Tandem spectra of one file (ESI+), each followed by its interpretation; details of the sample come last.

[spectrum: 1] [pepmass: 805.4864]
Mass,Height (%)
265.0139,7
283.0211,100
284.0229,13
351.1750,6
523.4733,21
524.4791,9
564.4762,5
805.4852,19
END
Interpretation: Probably PI 30:0, C39H75O13P, as [M+Na]+. Observed at 6.3 min.
Peaks:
805.4852 = C39H75NaO13P+ (precursor)
523.4733 = C33H63O4+
351.1750 = C26H23O+

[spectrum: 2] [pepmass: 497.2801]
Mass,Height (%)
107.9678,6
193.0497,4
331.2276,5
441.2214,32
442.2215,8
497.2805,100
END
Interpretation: Best ion formula, uncertain: C24H41N4O5S+. A better scan would help confirm this. Observed at 5.7 min.

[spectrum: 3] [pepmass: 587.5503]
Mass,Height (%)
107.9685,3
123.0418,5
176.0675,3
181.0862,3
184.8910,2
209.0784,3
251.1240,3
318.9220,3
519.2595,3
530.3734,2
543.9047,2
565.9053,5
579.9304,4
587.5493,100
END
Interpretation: Likely inorganic or metal-containing ion. A better scan would help confirm this. Observed at 7.7 min.

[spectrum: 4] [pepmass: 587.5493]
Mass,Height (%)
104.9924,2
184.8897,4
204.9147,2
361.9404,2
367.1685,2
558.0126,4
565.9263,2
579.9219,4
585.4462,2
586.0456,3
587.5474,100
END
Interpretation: Likely inorganic or metal-containing ion. A better scan would help confirm this. Observed at 7.1 min.

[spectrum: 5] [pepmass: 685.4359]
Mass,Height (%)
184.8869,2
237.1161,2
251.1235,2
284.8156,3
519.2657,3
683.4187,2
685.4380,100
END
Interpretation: The ion is C42H63NaO4P+. Another ion of the same compound would help confirm this. Observed at 6.6 min.

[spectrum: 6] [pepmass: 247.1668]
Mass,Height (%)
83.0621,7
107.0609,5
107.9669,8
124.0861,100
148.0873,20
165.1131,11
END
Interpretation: The ion is C12H19N6+. A better scan would help confirm this. Observed at 7.3 min.
Peaks:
165.1131 = C8H13N4+ loss of C4H6N2
148.0873 = C8H10N3+ loss of C4H9N3
124.0861 = C6H10N3+
107.0609 = C6H7N2+

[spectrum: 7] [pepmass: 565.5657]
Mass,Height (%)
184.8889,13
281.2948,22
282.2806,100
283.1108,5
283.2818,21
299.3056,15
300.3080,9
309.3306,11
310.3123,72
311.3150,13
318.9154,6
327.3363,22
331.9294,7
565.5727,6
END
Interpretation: Best ion formula, uncertain: C36H73N2O2+. The call may need more than this one scan. Observed at 7.2 min.

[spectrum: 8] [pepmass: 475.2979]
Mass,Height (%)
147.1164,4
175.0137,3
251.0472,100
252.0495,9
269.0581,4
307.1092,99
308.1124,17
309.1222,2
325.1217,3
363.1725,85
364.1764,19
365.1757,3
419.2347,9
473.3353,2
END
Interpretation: Likely formula C28H43O4P ([M+H]+, ion C28H44O4P+). Likely class: Organic phosphoric acids and derivatives. Observed at 5.7 min.
Chance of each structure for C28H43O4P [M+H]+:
bis(2,4-ditert-butylphenyl) hydrogen phosphate, CC(C)(C)c1ccc(OP(=O)(O)Oc2ccc(C(C)(C)C)cc2C(C)(C)C)c(C(C)(C)C)c1 (30%)
bis(2,6-ditert-butylphenyl) hydrogen phosphate, CC(C)(C)c1cccc(C(C)(C)C)c1OP(=O)(O)Oc1c(C(C)(C)C)cccc1C(C)(C)C (7%)
CC(C)(C)CC(C)(C)c1ccc(OP(=O)(O)Oc2ccc(C(C)(C)CC(C)(C)C)cc2)cc1 (4%)
bis(3,5-ditert-butylphenyl) hydrogen phosphate, CC(C)(C)c1cc(OP(=O)(O)Oc2cc(C(C)(C)C)cc(C(C)(C)C)c2)cc(C(C)(C)C)c1 (3%)
none of these (56%)
Peaks:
419.2347 = C24H36O4P+ loss of C4H8
363.1725 = C20H28O4P+
307.1092 = C16H20O4P+
251.0472 = C12H12O4P+
147.1164 = C11H15+

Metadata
Source: Bacteroides thetaiotaomicron
Instrument: impact HD
Study design: Four human gut bacteria were grown anaerobically for 48 h in diluted BHI medium, some with a mix of reference chemical compounds added. Extracts were analysed by LC-MS/MS to find microbial biotransformation of the compounds. Uninoculated medium controls are included.
Medium: diluted BHI
Material: bacterial culture
Treatment: reference chemical compound mix
Strain: VPI-5482
Extract: methanol-water (1:1)
Time: 48 h
Setting: anaerobic
Title: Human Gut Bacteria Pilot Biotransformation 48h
